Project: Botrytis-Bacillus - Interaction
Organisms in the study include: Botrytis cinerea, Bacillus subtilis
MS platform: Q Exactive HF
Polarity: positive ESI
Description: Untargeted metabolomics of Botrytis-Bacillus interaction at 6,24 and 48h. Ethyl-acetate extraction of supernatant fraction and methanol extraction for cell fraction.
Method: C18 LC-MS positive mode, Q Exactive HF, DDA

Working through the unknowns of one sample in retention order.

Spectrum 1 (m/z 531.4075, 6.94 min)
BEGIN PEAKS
mz = 55.0185, y = 6, ion = C3H3O+
mz = 55.0550, y = 3
mz = 57.0706, y = 36, ion = C4H9+
mz = 58.9957, y = 2
mz = 69.0704, y = 5, ion = C5H9+
mz = 71.0862, y = 27, ion = C5H11+
mz = 73.0290, y = 26, ion = C3H5O2+
mz = 77.0062, y = 8, ion = C2H5OS+
mz = 83.0860, y = 3
mz = 85.1017, y = 17, ion = C6H13+
mz = 97.1017, y = 5, ion = C7H13+
mz = 105.0008, y = 100, ion = C3H5O2S+
mz = 111.1169, y = 3
mz = 123.0114, y = 5, ion = C3H7O3S+
END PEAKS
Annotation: [M+H]+ of C30H58O5S; probably CCCCCCCCCCCCOC(=O)CCSCCC(=O)OCCCCCCC(O)CCCCC or a near isomer. Likely class: Carboxylic acids and derivatives. (p = 0.87).
Candidates for C30H58O5S [M+H]+, with the chance of each: Didodecyl 3,3'-sulphinylbispropionate, CCCCCCCCCCCCOC(=O)CC[S+]([O-])CCC(=O)OCCCCCCCCCCCC, p=0.30; CCCCCCCCCCCCOC(=O)CCSCCC(=O)OCCCCCCC(O)CCCCC, p=0.05; CCCCCCCCCCCCOC(=O)CCSCC(O)C(=O)OCCCCCCCCCCCC, p=0.04; CC(C)CCCCCCCCCOC(=O)CC[S+]([O-])CCC(=O)OCCCCCCCCCC(C)C (in silico), p=0.03; CCCCCCCCCCCCOC(=O)CCSCCC(=O)OCCCCCCCCCCCCO (in silico), p=0.03; other, p=0.55

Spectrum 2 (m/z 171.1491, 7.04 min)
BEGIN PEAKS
mz = 50.9780, y = 4
mz = 55.0548, y = 10, ion = C4H7+
mz = 72.0450, y = 77, ion = C3H6NO+
mz = 72.0935, y = 4
mz = 83.0861, y = 21, ion = C6H11+
mz = 89.0714, y = 100, ion = C3H9N2O+
mz = 96.9634, y = 4
mz = 96.9714, y = 3
mz = 100.1124, y = 18, ion = C6H14N+
mz = 171.1492, y = 76, ion = C9H19N2O+ (precursor)
END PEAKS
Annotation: Likely formula C9H18N2O ([M+H]+, ion C9H19N2O+). (p = 0.89).
Candidates for C9H18N2O [M+H]+, with the chance of each: 3-Cyclohexyl-1,1-dimethylurea, CN(C)C(=O)NC1CCCCC1, p=0.28; other, p=0.72

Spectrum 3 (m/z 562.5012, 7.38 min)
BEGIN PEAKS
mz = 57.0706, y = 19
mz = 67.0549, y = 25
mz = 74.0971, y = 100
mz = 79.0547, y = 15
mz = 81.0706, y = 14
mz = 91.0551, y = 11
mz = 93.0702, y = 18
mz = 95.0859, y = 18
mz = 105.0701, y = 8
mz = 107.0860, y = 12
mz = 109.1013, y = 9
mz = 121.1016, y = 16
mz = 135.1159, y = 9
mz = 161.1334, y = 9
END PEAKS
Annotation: Fragments with one fitting formula: 121.1016 C9H13+, 109.1013 C8H13+, 107.0860 C8H11+, 105.0701 C8H9+, 95.0859 C7H11+, 93.0702 C7H9+, 79.0547 C6H7+, 74.0971 C4H12N+, 67.0549 C5H7+. No formula scored well. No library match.
